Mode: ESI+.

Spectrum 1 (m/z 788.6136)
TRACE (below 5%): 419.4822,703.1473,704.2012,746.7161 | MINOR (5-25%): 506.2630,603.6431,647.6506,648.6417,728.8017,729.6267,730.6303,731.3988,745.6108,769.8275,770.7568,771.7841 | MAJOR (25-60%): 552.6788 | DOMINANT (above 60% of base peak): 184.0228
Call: Ion formula probably C44H87NO8P+. RT 77.9 min.

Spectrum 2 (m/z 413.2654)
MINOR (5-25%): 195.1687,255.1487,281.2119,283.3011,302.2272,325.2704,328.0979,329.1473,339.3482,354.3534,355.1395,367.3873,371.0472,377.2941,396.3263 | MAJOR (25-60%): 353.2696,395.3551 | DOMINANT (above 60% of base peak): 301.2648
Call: Ion formula probably C24H38NaO4+. A better scan would help confirm this. RT 77.9 min.

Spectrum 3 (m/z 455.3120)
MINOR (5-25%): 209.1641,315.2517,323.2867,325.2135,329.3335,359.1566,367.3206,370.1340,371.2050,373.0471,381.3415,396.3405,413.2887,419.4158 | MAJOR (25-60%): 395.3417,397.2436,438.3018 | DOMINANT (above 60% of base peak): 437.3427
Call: Ion formula probably C27H44NaO4+. Another ion of the same compound would help confirm this. RT 78.1 min.

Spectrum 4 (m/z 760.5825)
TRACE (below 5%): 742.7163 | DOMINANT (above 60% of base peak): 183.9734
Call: Ion formula probably C42H83NO8P+. A better scan would help confirm this. Much of the strong signal is not assigned to this ion. RT 78.2 min.

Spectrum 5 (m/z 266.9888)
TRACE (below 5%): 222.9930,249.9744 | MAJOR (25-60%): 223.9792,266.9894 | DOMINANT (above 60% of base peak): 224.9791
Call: Likely inorganic or metal-containing ion. RT 78.4 min.

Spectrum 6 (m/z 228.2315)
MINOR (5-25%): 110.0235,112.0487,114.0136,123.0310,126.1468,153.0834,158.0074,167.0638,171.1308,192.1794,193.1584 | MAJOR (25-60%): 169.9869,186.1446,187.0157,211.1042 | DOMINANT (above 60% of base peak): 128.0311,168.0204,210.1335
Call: Ion formula probably C14H30NO+. Much of the strong signal is not assigned to this ion. RT 78.5 min.

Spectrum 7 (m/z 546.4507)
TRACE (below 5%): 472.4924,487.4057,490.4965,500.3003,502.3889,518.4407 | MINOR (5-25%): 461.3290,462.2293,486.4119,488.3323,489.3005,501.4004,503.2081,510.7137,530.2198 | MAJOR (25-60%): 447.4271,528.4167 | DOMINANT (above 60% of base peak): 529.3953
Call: Ion formula probably C34H60NO4+. A better scan would help confirm this. RT 78.5 min.

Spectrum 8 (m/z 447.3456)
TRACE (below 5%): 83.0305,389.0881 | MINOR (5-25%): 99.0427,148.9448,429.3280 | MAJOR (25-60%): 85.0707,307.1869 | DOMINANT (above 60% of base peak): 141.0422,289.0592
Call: Ion formula probably C28H47O4+. A better scan would help confirm this. Much of the strong signal is not assigned to this ion. RT 78.6 min.

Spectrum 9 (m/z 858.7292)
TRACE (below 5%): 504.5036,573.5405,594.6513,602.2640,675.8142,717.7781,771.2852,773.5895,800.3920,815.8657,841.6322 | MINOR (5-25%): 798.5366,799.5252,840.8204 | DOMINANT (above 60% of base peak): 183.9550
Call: Ion formula probably C50H101NO7P+. Another ion of the same compound would help confirm this. RT 78.6 min.

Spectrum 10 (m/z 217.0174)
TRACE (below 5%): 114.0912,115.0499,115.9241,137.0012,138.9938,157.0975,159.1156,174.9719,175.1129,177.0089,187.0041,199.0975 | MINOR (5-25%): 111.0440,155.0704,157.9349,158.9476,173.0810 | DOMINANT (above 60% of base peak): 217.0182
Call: Fragments with one fitting formula: 111.0440 C6H7O2+. No confident formula. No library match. RT 78.6 min.

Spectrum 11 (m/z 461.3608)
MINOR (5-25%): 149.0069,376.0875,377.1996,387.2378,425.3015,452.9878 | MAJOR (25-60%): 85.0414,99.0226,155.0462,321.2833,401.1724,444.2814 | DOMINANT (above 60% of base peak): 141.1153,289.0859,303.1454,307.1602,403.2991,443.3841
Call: Ion formula probably C29H49O4+. A better scan would help confirm this. Much of the strong signal is not assigned to this ion. RT 78.7 min.

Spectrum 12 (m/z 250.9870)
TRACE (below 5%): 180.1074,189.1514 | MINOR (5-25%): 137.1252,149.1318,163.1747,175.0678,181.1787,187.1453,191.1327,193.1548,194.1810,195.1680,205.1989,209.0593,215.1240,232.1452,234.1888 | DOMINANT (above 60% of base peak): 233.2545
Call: Likely inorganic or metal-containing ion. A better scan would help confirm this. RT 78.7 min.

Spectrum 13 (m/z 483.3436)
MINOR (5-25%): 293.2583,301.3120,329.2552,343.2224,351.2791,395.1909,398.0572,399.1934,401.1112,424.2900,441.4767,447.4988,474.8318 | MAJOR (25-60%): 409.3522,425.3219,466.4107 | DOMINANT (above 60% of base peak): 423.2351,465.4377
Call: Ion formula probably C29H48NaO4+. A better scan would help confirm this. RT 78.9 min.

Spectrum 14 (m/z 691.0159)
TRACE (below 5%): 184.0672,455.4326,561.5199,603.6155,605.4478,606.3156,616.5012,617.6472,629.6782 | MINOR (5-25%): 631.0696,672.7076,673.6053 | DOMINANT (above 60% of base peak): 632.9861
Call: Likely inorganic or metal-containing ion. A better scan would help confirm this. RT 79.0 min.

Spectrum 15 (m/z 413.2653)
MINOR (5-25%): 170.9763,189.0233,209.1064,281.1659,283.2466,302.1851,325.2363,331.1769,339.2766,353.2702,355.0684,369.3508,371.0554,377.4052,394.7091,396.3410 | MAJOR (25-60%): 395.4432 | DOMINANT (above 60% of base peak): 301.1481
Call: Ion formula probably C24H38NaO4+. RT 79.0 min.

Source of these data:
Organism or sample type: Homo sapiens
Mass spectrometer: LTQ Orbitrap Velos
Study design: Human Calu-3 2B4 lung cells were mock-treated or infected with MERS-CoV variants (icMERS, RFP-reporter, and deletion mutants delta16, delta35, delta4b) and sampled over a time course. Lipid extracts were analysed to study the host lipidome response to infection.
Material: Calu-3 2B4 cells
Method: lipidomics, positive mode
Time: 24 hours
Treatment: mock infection
Dataset: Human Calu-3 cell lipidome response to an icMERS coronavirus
